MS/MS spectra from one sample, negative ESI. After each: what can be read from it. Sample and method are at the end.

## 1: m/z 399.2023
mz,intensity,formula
59.0139,100,C2H3O2-
270.5191,26,
127.7452,25,
53.7826,24,
87.0090,24,C3H3O3-
151.9705,24,
ID: Ion formula C20H31O8-; adduct and structure open. (p = 0.96) The spectrum may be mixed. RT 7.7 min. Collision energy 30.

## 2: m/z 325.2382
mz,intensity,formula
325.2379,100,C19H33O4- (precursor)
68.0636,54,
288.8005,49,
273.2066,43,C15H29O4- (C4H4 lost)
ID: Tentative composition C19H33O4-. This scan alone may not settle the call. (p = 0.88) The spectrum may be mixed. RT 7.7 min. Collision energy 30.

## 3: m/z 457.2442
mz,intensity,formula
59.0138,100,C2H3O2-
354.0535,25,
62.0798,24,
242.8067,21,
ID: Tentative composition C23H37O9-. This scan alone may not settle the call. (p = 0.71) The spectrum may be mixed. RT 7.7 min. Collision energy 30.

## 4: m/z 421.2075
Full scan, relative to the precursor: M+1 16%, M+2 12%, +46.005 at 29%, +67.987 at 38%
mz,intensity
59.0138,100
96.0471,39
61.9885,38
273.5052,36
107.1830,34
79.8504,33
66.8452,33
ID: Tentative composition C19H33O10-. Much of the strong signal is not assigned to this ion. RT 7.7 min. Collision energy 30.

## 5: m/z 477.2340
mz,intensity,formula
59.0139,100,C2H3O2-
79.6294,28,
55.9391,22,
61.9885,21,
ID: Tentative composition C22H37O11-. This scan alone may not settle the call. (p = 0.86) The spectrum may be mixed. RT 7.7 min. Collision energy 30.

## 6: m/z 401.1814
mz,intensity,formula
59.0137,100,C2H3O2-
83.5901,23,
97.0661,21,C6H9O-
100.6447,20,
78.7282,18,
ID: Ion formula C19H29O9-; adduct and structure open. (p = 0.98) The spectrum may be mixed. RT 7.7 min. Collision energy 30.

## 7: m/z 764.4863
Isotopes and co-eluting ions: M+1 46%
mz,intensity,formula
301.2177,100,C20H29O2-
255.2332,54,C16H31O2-
764.4912,27,C42H71NO9P- (precursor)
257.2279,17,C19H29-
302.2190,12,
534.9272,11,
155.0008,11,
197.8929,11,
ID: Tentative composition C42H71NO9P-. (p = 0.65). RT 7.7 min. Collision energy 30.

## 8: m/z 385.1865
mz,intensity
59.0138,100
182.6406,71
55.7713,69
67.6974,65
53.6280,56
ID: Ion formula C19H29O8-; adduct and structure open. This scan alone may not settle the call. Much of the strong signal is not assigned to this ion. The spectrum may be mixed. RT 7.8 min. Collision energy 30.

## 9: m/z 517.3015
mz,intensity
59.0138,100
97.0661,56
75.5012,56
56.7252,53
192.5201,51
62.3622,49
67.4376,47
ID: Tentative composition C26H45O10-. This ion alone may not settle the call. Much of the strong signal is not assigned to this ion. The spectrum may be mixed. RT 7.8 min. Collision energy 30.

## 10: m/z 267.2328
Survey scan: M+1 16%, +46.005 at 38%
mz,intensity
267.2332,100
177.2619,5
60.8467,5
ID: Ion formula C17H31O2-; adduct and structure open. This scan alone may not settle the call. RT 7.8 min. Collision energy 30.

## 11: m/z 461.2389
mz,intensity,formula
59.0137,100,C2H3O2-
57.0346,28,C3H5O-
101.4819,25,
177.2616,22,
300.5187,21,
68.1344,19,
ID: Ion formula C22H37O10-; adduct and structure open. This scan alone may not settle the call. (p = 0.98) The spectrum may be mixed. RT 7.8 min. Collision energy 30.

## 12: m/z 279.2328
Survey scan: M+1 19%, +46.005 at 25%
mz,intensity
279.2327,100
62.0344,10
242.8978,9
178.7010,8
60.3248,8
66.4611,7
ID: Tentative composition C18H31O2-. This ion alone may not settle the call. RT 7.8 min. Collision energy 30.

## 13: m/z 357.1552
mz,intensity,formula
59.0139,100,C2H3O2-
87.0092,41,C3H3O3-
143.0722,33,C7H11O3-
60.8532,28,
65.4425,27,
69.1742,26,
105.4043,24,
ID: Ion formula C17H25O8-; adduct and structure open. (p = 0.96) The spectrum may be mixed. RT 7.8 min. Collision energy 30.

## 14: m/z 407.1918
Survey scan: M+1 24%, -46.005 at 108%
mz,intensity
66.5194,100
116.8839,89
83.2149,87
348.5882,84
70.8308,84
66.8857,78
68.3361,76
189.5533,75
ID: Tentative composition C18H31O10-. This scan alone may not settle the call. Much of the strong signal is not assigned to this ion. RT 7.8 min. Collision energy 30.

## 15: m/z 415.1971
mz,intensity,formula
59.0138,100,C2H3O2-
87.0091,26,C3H3O3-
57.3142,20,
64.5209,16,
97.6735,16,
55.4937,16,
ID: Ion formula C20H31O9-; adduct and structure open. (p = 0.96) The spectrum may be mixed. RT 7.8 min. Collision energy 30.

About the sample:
Species: Caenorhabditis elegans
MS platform: Thermo Orbitrap ID-X Tribrid
Preparation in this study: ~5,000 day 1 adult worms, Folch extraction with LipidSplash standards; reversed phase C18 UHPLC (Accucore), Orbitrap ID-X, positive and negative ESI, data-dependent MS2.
Genotype: osm-8(dr170) mutant
Medium: NGM plates with OP50, 51 mM NaCl
Material: whole worms (day 1 adults)
Time: day 1 adult
Method: negative mode lipidomics, C18
Title: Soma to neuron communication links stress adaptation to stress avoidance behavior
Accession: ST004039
